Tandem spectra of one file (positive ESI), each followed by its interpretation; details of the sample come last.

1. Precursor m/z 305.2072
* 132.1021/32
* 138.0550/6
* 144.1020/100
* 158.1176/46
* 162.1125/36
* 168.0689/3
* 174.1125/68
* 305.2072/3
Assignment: Best ion formula, uncertain: C14H29N2O5+. Likely class: Carboxylic acids and derivatives. Observed at 0.6 min.
Peak formulas, by exact mass: 132.1021 C6H14NO2+ | 138.0550 C7H8NO2+ | 144.1020 C7H14NO2+ | 158.1176 C8H16NO2+ | 162.1125 C7H16NO3+ | 174.1125 C8H16NO3+ | 305.2072 C14H29N2O5+ (precursor)
Structure candidates for C14H28N2O5 [M+H]+, most likely first: 9% CCC(C)C(N)C(=O)OCOCOC(=O)C(N)C(C)CC | 4% CC(C)CC(N)C(=O)OCOCOC(=O)C(N)CC(C)C (in silico) | 87% not listed

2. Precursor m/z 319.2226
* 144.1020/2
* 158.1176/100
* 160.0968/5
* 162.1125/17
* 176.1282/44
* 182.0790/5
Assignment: Candidate ion formulas, none certain: C15H31N2O5+ (score 0.80, explains 90%). If right, neutral C15H30N2O5, [M+H]+. Under C15H31N2O5+: peaks explained: 176.1282 C8H18NO3+, 162.1125 C7H16NO3+, 160.0968 C7H14NO3+, 158.1176 C8H16NO2+. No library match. Observed at 0.7 min.

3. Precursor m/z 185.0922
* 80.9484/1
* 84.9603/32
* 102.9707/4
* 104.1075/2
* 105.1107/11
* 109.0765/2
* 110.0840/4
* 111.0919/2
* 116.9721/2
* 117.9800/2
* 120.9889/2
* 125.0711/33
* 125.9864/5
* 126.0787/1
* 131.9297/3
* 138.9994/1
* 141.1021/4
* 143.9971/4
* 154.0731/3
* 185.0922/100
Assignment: Ion C8H13N2O3+, likely [M+H]+ of C8H12N2O3; structure open. Observed at 0.7 min.

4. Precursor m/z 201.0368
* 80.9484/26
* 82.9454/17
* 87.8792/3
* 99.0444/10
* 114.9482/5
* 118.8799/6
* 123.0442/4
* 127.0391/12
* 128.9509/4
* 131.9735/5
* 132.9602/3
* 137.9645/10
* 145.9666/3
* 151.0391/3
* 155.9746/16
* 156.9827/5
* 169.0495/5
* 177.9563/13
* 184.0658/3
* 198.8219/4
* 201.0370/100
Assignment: Reads as inorganic or metal-containing ion. Observed at 0.7 min.

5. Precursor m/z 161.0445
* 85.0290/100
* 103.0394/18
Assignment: Ion C6H9O5+, likely [M+H]+ of C6H8O5; structure open. Observed at 0.8 min.
Peak formulas, by exact mass: 85.0290 C4H5O2+ | 103.0394 C4H7O3+

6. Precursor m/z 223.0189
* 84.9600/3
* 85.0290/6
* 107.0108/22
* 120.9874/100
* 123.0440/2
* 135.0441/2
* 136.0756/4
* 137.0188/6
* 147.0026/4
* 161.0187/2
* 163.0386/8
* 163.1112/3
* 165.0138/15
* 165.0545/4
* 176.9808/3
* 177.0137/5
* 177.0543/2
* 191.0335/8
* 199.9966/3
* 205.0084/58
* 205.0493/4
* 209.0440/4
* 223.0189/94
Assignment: Precursor loses H2O to 205.0084. Candidate ion formulas, none certain: C7H12O4PS+ (score 0.29, explains 51%). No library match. Observed at 0.8 min.

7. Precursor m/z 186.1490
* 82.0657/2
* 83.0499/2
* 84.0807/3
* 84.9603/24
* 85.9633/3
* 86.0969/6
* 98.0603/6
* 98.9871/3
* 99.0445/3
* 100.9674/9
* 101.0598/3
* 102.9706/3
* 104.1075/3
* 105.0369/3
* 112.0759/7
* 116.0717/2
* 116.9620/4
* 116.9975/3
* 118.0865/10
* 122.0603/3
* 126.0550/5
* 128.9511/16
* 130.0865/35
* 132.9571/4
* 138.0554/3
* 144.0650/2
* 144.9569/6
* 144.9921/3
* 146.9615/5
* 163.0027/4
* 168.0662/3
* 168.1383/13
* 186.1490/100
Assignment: Ion C10H20NO2+, likely [M+H]+ of C10H19NO2; structure open. Observed at 0.9 min.

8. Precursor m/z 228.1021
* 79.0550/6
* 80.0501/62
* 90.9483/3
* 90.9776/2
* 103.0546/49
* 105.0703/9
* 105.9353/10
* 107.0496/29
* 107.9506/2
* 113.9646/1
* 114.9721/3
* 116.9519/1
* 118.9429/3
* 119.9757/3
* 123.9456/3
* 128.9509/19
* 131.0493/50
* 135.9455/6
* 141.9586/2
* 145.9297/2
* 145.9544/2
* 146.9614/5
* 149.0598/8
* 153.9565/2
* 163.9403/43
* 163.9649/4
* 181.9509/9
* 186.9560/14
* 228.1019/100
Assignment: Best ion formula, uncertain: C14H14NO2+. The call may need more than this one scan. Observed at 2.8 min.
Peak formulas, by exact mass: 79.0550 C6H7+ | 80.0501 C5H6N+ | 103.0546 C8H7+ | 105.0703 C8H9+ | 107.0496 C7H7O+ | 131.0493 C9H7O+ | 149.0598 C9H9O2+ | 228.1019 C14H14NO2+ (precursor)
Structure candidates for C14H14NO2 [M]+, most likely first: 16% O=C(O)C(Cc1ccccc1)[n+]1ccccc1 (in silico) | 84% not listed

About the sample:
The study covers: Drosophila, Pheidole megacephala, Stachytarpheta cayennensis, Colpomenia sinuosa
Acquired on: Q Exactive
Latitude and longitude as deposited: 21.64 N, 158.07 W
Material: insect
Extract: methanol-water (4:1)
Method: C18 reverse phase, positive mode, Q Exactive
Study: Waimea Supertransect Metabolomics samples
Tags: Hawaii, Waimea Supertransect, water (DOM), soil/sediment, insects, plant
